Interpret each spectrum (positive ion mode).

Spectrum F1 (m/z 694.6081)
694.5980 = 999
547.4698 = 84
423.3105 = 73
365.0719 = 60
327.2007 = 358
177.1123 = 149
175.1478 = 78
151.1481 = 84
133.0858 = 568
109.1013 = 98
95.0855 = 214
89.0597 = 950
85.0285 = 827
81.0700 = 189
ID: Fragments with one fitting formula: 151.1481 C11H19+, 109.1013 C8H13+, 95.0855 C7H11+, 89.0597 C4H9O2+, 85.0285 C4H5O2+, 81.0700 C6H9+. Often a marker: 89.0597 (polyethylene glycol unit); isomers are possible. RT = 11.7 min

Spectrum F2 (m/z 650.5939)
650.5986 = 107 precursor
600.3980 = 20
283.1750 = 750 C12H27O7+
239.1479 = 35
195.1220 = 40 C8H19O5+
177.1119 = 199
151.0957 = 20
133.0858 = 660
122.8834 = 18
112.9487 = 19
109.0652 = 42 C7H9O+
89.0597 = 999
ID: Best ion formula, uncertain: C37H80NO7+. Confidence 0.57. RT = 11.8 min.
Ranked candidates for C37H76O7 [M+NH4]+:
- CCCCCCCCCCCCCCCCCCCCCCCCCOCCOCCOCCOCCOCCOCCO (in silico) 21%
- something else 79%

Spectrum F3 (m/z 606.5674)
463.9209 = 25
445.0404 = 24
373.6837 = 28
330.8756 = 29
239.1732 = 59
239.1488 = 999 C10H23O6+
195.1223 = 75 C8H19O5+
177.1120 = 94
151.0963 = 62 C6H15O4+
133.0858 = 732
116.9492 = 26
89.0597 = 854
ID: Best ion formula, uncertain: C35H76NO6+. Confidence 0.67. RT = 11.9 min.
Ranked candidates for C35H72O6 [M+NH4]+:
- CCCCCCCCCCCCCCCCCCCCCCCCCOCCOCCOCCOCCOCCO (in silico) 17%
- something else 83%

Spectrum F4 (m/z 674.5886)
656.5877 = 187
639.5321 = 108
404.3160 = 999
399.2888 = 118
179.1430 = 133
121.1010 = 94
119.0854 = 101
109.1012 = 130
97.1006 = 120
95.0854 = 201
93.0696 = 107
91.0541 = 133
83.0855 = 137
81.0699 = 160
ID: Fragments with one fitting formula: 121.1010 C9H13+, 119.0854 C9H11+, 109.1012 C8H13+, 97.1006 C7H13+, 95.0854 C7H11+, 93.0696 C7H9+, 91.0541 C7H7+, 83.0855 C6H11+, 81.0699 C6H9+. RT = 12.0 min

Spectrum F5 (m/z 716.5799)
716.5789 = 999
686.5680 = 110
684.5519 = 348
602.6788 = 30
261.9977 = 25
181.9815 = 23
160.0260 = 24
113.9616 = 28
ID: Precursor loses CH2O to 686.5680, CH4O to 684.5519. RT = 12.0 min

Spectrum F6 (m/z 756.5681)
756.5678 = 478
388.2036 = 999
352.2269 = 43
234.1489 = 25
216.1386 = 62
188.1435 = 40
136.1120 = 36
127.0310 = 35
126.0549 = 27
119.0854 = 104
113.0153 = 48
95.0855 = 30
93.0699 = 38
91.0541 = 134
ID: Fragments with one fitting formula: 119.0854 C9H11+, 91.0541 C7H7+. Tentative formulas, best first: C46H79NO5P+ 0.12. RT = 12.1 min

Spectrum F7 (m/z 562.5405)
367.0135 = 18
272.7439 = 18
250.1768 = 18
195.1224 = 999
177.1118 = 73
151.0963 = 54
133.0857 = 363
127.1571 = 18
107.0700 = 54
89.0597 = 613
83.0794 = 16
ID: Fragments with one fitting formula: 107.0700 C4H11O3+, 89.0597 C4H9O2+. Often a marker: 89.0597 (polyethylene glycol unit); isomers are possible. RT = 12.1 min

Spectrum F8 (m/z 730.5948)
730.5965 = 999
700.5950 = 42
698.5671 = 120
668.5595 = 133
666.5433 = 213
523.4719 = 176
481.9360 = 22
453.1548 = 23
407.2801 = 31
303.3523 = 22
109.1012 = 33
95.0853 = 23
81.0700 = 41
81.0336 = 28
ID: Precursor loses CH4O to 698.5671. Fragments with one fitting formula: 109.1012 C8H13+, 95.0853 C7H11+, 81.0700 C6H9+. Tentative formulas, best first: C45H80NO6+ 0.33. RT = 12.1 min

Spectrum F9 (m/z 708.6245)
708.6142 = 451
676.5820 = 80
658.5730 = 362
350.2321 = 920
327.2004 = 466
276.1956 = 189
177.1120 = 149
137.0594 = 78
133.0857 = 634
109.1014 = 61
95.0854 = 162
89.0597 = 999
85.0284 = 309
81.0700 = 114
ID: Fragments with one fitting formula: 109.1014 C8H13+, 95.0854 C7H11+, 89.0597 C4H9O2+, 85.0284 C4H5O2+, 81.0700 C6H9+. Often a marker: 89.0597 (polyethylene glycol unit); isomers are possible. RT = 12.2 min

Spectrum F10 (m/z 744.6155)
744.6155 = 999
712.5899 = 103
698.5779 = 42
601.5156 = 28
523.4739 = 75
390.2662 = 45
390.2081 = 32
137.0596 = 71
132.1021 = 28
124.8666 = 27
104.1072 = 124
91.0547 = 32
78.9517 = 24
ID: Precursor loses CH4O to 712.5899. Fragments with one fitting formula: 132.1021 C6H14NO2+, 104.1072 C5H14NO+, 91.0547 C7H7+. Often a marker: 104.1072 (choline), 91.0547 (benzyl or tropylium); isomers are possible. RT = 12.3 min

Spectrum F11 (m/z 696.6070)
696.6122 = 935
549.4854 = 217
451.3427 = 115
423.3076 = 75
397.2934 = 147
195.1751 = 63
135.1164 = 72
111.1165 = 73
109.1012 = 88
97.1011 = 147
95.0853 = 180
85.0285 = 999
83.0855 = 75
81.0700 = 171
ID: Fragments with one fitting formula: 135.1164 C10H15+, 111.1165 C8H15+, 109.1012 C8H13+, 97.1011 C7H13+, 95.0853 C7H11+, 85.0285 C4H5O2+, 83.0855 C6H11+, 81.0700 C6H9+. RT = 12.8 min

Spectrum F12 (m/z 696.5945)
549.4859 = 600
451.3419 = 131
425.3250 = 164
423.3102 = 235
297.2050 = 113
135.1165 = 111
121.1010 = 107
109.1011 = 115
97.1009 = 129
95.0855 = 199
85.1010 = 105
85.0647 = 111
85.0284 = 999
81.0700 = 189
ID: Fragments with one fitting formula: 135.1165 C10H15+, 121.1010 C9H13+, 109.1011 C8H13+, 97.1009 C7H13+, 95.0855 C7H11+, 85.1010 C6H13+, 85.0284 C4H5O2+, 81.0700 C6H9+. Tentative formulas, best first: C45H78NO4+ 0.26. RT = 12.8 min

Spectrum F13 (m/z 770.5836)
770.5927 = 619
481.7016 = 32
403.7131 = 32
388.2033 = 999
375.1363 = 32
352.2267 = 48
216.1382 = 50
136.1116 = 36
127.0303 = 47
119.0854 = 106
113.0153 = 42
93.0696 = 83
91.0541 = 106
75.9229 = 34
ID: Fragments with one fitting formula: 119.0854 C9H11+, 93.0696 C7H9+, 91.0541 C7H7+. RT = 13.0 min

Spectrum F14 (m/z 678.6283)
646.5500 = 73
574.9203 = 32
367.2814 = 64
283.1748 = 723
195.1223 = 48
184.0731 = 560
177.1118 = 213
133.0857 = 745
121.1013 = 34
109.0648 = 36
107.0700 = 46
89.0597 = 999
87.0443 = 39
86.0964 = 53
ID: Fragments with one fitting formula: 89.0597 C4H9O2+, 86.0964 C5H12N+. Often a marker: 89.0597 (polyethylene glycol unit); isomers are possible. RT = 13.0 min

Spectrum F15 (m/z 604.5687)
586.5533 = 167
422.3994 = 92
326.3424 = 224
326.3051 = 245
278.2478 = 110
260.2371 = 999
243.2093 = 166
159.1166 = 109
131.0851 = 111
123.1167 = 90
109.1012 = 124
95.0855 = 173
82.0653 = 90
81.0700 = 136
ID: Fragments with one fitting formula: 159.1166 C12H15+, 131.0851 C10H11+, 123.1167 C9H15+, 109.1012 C8H13+, 95.0855 C7H11+, 82.0653 C5H8N+, 81.0700 C6H9+. Tentative formulas, best first: C39H74NO3+ 0.46. RT = 13.2 min

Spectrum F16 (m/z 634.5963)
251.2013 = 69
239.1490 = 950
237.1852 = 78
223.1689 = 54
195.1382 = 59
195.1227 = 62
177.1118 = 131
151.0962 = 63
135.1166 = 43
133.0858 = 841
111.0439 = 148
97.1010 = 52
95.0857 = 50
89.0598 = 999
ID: Fragments with one fitting formula: 97.1010 C7H13+, 89.0598 C4H9O2+. Often a marker: 89.0598 (polyethylene glycol unit); isomers are possible. RT = 13.2 min

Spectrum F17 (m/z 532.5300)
337.9283 = 16
214.9120 = 19
151.0964 = 999 C6H15O4+
133.0856 = 104
128.1137 = 19
107.0704 = 35
104.9882 = 16
89.0598 = 584
ID: Tentatively 2-[2-(2-hexacosoxyethoxy)ethoxy]ethanol, CCCCCCCCCCCCCCCCCCCCCCCCCCOCCOCCOCCO or a related isomer (C32H66O4, [M+NH4]+). Confidence 0.51. RT = 13.2 min.
Ranked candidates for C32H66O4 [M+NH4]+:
- 2-[2-(2-hexacosoxyethoxy)ethoxy]ethanol, CCCCCCCCCCCCCCCCCCCCCCCCCCOCCOCCOCCO 51%
- 1-[2-[2-(2-tridecoxyethoxy)ethoxy]ethoxy]tridecane, CCCCCCCCCCCCCOCCOCCOCCOCCCCCCCCCCCCC 6%
- something else 43%

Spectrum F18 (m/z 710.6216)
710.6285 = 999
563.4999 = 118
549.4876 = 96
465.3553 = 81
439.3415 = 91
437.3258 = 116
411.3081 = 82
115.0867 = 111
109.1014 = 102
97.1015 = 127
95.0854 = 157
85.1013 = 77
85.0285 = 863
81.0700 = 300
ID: Fragments with one fitting formula: 115.0867 C5H11N2O+, 109.1014 C8H13+, 97.1015 C7H13+, 95.0854 C7H11+, 85.1013 C6H13+, 85.0285 C4H5O2+, 81.0700 C6H9+. RT = 13.2 min

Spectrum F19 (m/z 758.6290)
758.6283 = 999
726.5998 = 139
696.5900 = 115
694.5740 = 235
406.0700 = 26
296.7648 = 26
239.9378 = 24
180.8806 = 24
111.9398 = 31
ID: Precursor loses CH4O to 726.5998. Tentative formulas, best first: C47H84NO6+ 0.45. RT = 13.5 min

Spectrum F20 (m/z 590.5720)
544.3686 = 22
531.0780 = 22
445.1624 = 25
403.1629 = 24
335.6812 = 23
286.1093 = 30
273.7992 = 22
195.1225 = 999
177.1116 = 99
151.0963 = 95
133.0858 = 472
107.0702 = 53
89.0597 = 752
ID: Fragments with one fitting formula: 107.0702 C4H11O3+, 89.0597 C4H9O2+. Often a marker: 89.0597 (polyethylene glycol unit); isomers are possible. RT = 13.6 min

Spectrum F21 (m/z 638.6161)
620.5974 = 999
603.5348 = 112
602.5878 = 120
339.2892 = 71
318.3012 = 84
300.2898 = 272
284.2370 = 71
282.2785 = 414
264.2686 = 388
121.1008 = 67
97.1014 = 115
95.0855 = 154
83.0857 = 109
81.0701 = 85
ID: Fragments with one fitting formula: 121.1008 C9H13+, 97.1014 C7H13+, 95.0855 C7H11+, 83.0857 C6H11+, 81.0701 C6H9+. RT = 13.6 min

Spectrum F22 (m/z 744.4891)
744.4916 = 742 precursor
701.4511 = 925 C39H67NaO7P+ loss of C2H5N
603.4741 = 459 C39H64NaO3+
461.2066 = 176 C23H35NaO6P+
279.2689 = 151 C19H35O+
185.0763 = 111
184.0732 = 840
164.0082 = 835 C2H8NNaO4P+
145.9978 = 113 C2H6NNaO3P+
120.9660 = 999
95.0854 = 108 C7H11+
93.0700 = 150 C7H9+
81.0701 = 165 C6H9+
79.0545 = 109 C6H7+
ID: Ion formula C41H72NNaO7P+; adduct and structure open. Confidence 0.96. RT = 13.7 min

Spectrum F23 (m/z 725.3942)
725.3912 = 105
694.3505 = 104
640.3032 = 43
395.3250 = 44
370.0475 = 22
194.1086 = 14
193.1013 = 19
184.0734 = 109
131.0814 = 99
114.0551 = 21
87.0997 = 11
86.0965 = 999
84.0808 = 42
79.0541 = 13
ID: Precursor loses CH5N to 694.3505. Fragments with one fitting formula: 131.0814 C5H11N2O2+, 86.0965 C5H12N+. RT = 13.7 min

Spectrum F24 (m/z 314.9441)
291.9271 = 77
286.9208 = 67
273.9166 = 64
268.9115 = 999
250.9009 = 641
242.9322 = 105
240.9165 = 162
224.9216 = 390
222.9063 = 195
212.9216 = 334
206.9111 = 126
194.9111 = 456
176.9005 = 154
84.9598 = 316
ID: Likely inorganic or metal-containing ion. Confidence 0.80. RT = 13.8 min

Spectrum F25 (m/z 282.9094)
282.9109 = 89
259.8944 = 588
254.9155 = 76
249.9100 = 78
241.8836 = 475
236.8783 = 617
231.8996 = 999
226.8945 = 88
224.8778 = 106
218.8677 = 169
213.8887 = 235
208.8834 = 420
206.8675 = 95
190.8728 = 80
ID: Likely inorganic or metal-containing ion. Confidence 0.80. RT = 13.8 min

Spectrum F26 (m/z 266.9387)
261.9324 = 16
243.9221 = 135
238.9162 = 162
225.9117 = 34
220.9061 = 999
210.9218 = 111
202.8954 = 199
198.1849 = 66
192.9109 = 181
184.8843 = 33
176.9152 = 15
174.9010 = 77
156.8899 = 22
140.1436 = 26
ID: Likely inorganic or metal-containing ion. Confidence 0.80. RT = 13.8 min

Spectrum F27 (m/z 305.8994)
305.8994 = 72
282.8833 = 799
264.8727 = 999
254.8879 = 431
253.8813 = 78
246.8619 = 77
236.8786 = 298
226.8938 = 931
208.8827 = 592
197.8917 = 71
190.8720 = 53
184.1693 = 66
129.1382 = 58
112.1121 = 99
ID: Likely inorganic or metal-containing ion. Confidence 0.80. RT = 13.9 min

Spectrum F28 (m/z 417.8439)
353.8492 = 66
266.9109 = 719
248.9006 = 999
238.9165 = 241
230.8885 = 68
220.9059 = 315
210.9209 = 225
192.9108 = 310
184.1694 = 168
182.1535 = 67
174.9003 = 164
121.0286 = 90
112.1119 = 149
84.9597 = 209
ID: Likely inorganic or metal-containing ion. Confidence 0.80. RT = 13.9 min

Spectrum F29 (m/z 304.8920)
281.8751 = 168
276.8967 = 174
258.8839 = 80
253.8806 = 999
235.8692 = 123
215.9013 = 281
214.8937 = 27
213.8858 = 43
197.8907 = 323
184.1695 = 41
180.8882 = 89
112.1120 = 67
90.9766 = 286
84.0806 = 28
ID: Likely inorganic or metal-containing ion. Confidence 0.80. RT = 13.9 min

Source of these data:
Sample origin: Tunicata
Mass spectrometer: 6545 Q-TOF LC/MS
Study design: Tunicates (mainly Didemnum and Lissoclinum) were collected in 2018 and extracted for LC-MS/MS natural product profiling. The runs are specimen extracts, fractions and blanks.
Preparation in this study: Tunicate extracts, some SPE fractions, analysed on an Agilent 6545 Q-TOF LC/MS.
Method: Agilent 6545 Q-TOF LC/MS
Material: tunicate
Data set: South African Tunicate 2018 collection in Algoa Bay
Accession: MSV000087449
